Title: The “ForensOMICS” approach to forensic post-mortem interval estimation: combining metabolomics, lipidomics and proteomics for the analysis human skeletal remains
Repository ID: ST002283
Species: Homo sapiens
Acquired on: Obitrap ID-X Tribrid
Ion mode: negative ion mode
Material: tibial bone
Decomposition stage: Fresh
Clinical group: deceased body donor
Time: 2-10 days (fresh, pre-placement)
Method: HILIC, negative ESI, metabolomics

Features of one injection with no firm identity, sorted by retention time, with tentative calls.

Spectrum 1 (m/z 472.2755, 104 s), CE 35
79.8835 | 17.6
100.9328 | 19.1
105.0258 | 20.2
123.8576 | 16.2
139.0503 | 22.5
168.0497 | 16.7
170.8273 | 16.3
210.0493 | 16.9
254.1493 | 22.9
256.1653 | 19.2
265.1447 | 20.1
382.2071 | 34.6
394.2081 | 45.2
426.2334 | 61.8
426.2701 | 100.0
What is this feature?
The ion is C21H38N5O7-. A better scan would help confirm this. Estimated probability 0.91. The spectrum may be mixed.
Assigned peaks: m/z 139.0503 C6H7N2O2-; m/z 168.0497 C4H10NO6-; m/z 254.1493 C12H20N3O3-; m/z 256.1653 C12H22N3O3-; m/z 265.1447 C15H21O4-; m/z 382.2071 C17H28N5O5- (loss of C4H10O2); m/z 394.2081 C18H28N5O5- (loss of C3H10O2); m/z 426.2334 C19H32N5O6- (loss of C2H6O); m/z 426.2701 C20H36N5O5- (loss of CH2O2)

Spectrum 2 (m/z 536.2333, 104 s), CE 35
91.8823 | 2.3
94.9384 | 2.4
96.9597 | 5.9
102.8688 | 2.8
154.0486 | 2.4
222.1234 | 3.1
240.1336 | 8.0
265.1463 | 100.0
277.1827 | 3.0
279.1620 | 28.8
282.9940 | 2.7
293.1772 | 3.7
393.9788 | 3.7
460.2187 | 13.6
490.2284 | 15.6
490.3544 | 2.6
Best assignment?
The ion is C24H34N5O9-. Class: Polypeptides. A better scan would help confirm this. Estimated probability 0.98. The spectrum may be mixed.
Assigned peaks: m/z 240.1336 C11H18N3O3-; m/z 279.1620 C17H19N4-; m/z 460.2187 C22H30N5O6- (loss of C2H4O3); m/z 490.2284 C23H32N5O7- (loss of CH2O2)

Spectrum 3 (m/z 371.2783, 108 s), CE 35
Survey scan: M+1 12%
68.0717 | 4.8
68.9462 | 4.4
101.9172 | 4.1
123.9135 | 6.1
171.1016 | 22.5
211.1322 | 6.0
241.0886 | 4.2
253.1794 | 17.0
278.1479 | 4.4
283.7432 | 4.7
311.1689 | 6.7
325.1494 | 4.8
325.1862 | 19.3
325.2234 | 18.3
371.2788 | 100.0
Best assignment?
The ion is C21H39O5-. A better scan would help confirm this.

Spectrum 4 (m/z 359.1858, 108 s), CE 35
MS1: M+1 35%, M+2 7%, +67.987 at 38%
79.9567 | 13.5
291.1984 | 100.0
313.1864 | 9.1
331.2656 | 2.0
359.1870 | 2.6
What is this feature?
Best ion formula, uncertain: C21H27O5-.

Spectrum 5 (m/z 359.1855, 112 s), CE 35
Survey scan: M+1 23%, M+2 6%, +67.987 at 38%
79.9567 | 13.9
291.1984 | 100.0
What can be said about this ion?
Best ion formula, uncertain: C21H27O5-.

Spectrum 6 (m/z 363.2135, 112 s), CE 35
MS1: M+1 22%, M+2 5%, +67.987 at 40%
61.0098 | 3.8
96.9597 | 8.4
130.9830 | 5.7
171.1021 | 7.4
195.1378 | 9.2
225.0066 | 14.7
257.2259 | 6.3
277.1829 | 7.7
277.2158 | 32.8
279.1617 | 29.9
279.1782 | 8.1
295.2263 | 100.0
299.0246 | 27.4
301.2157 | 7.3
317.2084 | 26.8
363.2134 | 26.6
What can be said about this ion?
Neutral losses: CH2O2 to 317.2084. Ranked ion formulas (unconfirmed): C21H31O5- (score 0.31, explains 63%). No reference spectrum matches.

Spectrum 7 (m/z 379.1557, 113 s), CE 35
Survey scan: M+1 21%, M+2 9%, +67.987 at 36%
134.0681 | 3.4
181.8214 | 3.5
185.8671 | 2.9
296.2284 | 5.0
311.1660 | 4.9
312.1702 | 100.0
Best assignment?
No confident formula. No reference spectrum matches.

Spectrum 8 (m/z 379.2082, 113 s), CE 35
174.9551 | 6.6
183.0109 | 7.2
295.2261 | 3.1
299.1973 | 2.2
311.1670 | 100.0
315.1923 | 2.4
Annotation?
Ranked ion formulas (unconfirmed): C20H31N2O3S- (score 0.12, explains 74%). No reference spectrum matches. The spectrum may be mixed.
